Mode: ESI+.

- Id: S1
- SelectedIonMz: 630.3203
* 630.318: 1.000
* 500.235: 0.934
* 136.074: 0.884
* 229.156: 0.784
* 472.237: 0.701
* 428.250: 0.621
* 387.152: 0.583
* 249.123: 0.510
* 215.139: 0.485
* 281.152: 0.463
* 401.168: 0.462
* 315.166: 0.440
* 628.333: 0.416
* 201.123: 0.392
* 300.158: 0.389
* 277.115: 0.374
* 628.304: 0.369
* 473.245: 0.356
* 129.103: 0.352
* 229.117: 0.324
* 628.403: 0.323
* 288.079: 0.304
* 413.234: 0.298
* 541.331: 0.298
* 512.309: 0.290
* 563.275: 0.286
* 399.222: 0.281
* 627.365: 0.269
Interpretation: Low-mass fragments fit 129.103 C6H13N2O+. Elutes at 3.6 min.

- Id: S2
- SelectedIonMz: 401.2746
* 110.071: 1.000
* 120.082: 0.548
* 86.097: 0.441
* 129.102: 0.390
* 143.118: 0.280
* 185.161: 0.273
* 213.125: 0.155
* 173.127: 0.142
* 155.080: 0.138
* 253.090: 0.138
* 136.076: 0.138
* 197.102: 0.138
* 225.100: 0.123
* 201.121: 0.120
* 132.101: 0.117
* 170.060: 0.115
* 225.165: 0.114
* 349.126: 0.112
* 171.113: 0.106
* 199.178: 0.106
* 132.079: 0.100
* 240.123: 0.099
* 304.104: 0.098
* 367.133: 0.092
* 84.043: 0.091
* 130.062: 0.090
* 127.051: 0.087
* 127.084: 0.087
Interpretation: Low-mass fragments fit 143.118 C7H15N2O+, 136.076 C8H10NO+, 110.071 C5H8N3+, 86.097 C5H12N+. Elutes at 3.6 min.

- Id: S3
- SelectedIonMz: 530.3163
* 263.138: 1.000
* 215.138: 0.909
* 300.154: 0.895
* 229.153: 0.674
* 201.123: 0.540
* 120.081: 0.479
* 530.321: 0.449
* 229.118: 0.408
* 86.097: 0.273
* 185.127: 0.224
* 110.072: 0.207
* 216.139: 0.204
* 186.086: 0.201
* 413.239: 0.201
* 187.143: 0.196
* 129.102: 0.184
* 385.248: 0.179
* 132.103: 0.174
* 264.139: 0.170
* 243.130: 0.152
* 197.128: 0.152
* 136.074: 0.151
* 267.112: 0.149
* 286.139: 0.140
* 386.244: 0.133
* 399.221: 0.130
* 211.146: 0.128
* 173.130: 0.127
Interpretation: Low-mass fragments fit 120.081 C8H10N+, 86.097 C5H12N+. Elutes at 3.6 min.

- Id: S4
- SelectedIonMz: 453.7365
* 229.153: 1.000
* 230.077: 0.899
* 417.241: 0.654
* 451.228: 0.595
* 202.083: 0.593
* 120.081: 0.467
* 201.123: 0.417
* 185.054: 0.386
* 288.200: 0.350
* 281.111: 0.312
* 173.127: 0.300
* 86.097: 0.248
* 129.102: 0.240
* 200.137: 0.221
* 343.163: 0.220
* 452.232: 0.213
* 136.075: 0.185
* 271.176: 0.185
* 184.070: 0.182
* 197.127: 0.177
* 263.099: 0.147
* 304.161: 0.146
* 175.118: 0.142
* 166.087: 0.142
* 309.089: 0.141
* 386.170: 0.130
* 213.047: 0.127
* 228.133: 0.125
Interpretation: Low-mass fragments fit 129.102 C6H13N2O+, 120.081 C8H10N+, 86.097 C5H12N+. Elutes at 3.6 min.

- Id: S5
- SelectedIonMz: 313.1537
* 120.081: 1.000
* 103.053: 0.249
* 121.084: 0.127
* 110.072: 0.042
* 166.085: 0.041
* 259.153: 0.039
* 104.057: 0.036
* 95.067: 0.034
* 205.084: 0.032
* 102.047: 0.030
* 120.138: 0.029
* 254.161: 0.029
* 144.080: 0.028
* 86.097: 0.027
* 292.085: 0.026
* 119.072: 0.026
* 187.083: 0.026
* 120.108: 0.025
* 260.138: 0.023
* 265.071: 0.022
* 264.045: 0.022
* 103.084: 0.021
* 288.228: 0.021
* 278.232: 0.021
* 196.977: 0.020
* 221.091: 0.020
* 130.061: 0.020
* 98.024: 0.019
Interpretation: [M+H]+ of C18H20N2O3; probably Phe-Phe, NC(Cc1ccccc1)C(=O)NC(Cc1ccccc1)C(=O)O or a near isomer. (p = 0.84). Elutes at 3.7 min.
Peaks: 103.053 = C8H7+ | 120.081 = C8H10N+ | 166.085 = C9H12NO2+
Candidates for C18H20N2O3 [M+H]+, with the chance of each: Phe-Phe, NC(Cc1ccccc1)C(=O)NC(Cc1ccccc1)C(=O)O: 0.84 | other: 0.16

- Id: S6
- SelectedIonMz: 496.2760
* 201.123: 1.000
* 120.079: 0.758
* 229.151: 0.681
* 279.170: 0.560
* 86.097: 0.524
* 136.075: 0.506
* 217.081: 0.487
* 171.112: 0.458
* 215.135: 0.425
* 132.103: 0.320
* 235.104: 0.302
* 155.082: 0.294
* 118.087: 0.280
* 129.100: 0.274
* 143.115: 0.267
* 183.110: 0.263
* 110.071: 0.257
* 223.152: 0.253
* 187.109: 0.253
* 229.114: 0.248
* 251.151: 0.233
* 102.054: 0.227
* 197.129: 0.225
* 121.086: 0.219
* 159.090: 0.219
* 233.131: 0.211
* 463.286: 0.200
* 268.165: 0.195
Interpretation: Low-mass fragments fit 159.090 C10H11N2+, 121.086 C5H13O3+, 110.071 C5H8N3+, 102.054 C4H8NO2+, 86.097 C5H12N+. Elutes at 3.7 min.

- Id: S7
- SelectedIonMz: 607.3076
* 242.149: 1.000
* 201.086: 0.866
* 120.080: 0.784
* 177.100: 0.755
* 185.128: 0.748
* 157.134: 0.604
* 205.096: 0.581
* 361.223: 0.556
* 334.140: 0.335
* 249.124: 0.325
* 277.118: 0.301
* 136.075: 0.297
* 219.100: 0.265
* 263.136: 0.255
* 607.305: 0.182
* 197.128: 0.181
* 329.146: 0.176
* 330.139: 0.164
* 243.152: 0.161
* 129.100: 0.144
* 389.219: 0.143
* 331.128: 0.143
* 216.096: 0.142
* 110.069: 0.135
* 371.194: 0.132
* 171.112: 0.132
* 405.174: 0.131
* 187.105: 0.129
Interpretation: Ion C28H43N6O9+, likely [M+H]+ of C28H42N6O9; structure open. (p = 0.78). Elutes at 3.7 min.
Peaks: 120.080 = C8H10N+ | 136.075 = C8H10NO+ | 157.134 = C8H17N2O+ | 171.112 = C8H15N2O2+ | 185.128 = C9H17N2O2+ | 197.128 = C10H17N2O2+ | 201.086 = C8H13N2O4+ | 205.096 = C11H13N2O2+ | 216.096 = C8H14N3O4+ | 219.100 = C13H15O3+ | 242.149 = C11H20N3O3+ | 249.124 = C13H17N2O3+ | 329.146 = C13H21N4O6+ | 330.139 = C12H20N5O6+ | 361.223 = C19H29N4O3+ | 405.174 = C19H25N4O6+ | 607.305 = precursor
Candidates for C28H42N6O9 [M+H]+, with the chance of each: CC(C)CC(NC(=O)C(C)N)C(=O)NCC(=O)NC(Cc1ccccc1)C(=O)NC(CCC(=O)O)C(=O)NC(C)C(=O)O (in silico): 0.11 | other: 0.89

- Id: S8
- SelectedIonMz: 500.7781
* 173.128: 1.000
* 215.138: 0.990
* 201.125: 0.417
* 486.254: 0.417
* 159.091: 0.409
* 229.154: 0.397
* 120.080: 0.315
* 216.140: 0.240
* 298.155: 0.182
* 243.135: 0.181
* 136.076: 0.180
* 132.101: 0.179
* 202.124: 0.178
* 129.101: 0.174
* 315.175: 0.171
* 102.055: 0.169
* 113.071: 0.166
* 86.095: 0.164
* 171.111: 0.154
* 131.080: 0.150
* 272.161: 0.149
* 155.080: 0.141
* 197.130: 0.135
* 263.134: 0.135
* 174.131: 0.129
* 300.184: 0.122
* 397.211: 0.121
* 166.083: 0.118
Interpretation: Low-mass fragments fit 159.091 C10H11N2+, 120.080 C8H10N+, 113.071 C5H9N2O+, 102.055 C4H8NO2+. Elutes at 3.7 min.

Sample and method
Species: Homo sapiens
MS platform: maXis
Sample: extract: ethyl acetate and methanol; material: sputum; clinical group: cystic fibrosis; method: Bruker maXis Impact II, C18 reversed-phase LC-MS/MS
Dataset: Longitudinal CF Sputum Samples
Tags: Cystic Fibrosis
MassIVE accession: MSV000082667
